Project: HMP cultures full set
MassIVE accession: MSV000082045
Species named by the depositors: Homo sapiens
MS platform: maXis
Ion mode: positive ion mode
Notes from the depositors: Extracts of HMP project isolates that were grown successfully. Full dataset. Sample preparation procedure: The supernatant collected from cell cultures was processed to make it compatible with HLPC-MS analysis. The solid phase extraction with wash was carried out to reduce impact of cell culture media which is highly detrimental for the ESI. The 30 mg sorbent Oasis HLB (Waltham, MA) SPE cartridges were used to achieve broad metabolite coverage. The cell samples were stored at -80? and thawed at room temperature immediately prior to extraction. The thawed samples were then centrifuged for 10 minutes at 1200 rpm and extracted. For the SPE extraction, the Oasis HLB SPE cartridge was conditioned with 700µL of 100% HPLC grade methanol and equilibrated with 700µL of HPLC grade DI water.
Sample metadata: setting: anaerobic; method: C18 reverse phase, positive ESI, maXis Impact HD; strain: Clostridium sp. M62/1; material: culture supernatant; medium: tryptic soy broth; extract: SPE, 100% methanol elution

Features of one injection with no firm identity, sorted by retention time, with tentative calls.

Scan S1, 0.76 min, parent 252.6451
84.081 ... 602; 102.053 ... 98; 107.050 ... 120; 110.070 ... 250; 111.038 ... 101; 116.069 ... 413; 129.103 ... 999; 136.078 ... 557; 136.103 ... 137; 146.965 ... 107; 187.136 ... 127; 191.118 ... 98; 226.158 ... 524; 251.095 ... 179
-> Formula: undetermined. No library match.

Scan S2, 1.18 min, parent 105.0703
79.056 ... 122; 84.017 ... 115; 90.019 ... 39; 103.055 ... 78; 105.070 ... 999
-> Ion formula C8H9+; adduct and structure open. A better scan would help confirm this.

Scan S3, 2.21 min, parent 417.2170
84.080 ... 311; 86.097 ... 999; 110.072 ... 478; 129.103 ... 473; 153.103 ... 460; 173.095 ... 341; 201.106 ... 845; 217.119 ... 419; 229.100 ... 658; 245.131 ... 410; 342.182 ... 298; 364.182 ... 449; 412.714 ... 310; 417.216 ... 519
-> Ion C18H33N4O5S+, likely [M+H]+ of C18H32N4O5S; structure open. A better scan would help confirm this. Estimated probability 0.79.
Fragment ions: 417.216 C18H33N4O5S+ precursor; 342.182 C16H28N3O3S+ (C2H5NO2 lost); 245.131 C11H21N2O2S+; 217.119 C9H17N2O4+; 201.106 C9H17N2OS+; 173.095 C12H13O+; 129.103 C6H13N2O+; 86.097 C5H12N+; 84.080 C5H10N+

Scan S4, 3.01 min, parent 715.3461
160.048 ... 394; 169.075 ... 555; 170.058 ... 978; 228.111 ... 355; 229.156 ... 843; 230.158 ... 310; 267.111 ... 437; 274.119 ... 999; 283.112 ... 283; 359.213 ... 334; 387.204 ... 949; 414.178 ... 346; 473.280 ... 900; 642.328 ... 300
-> Formula: undetermined. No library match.

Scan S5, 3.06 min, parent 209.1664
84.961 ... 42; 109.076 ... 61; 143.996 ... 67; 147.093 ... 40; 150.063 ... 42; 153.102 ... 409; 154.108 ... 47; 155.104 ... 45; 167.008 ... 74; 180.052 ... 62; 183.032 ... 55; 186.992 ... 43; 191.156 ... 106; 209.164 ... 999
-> Ion formula C12H21N2O+; adduct and structure open. A better scan would help confirm this.
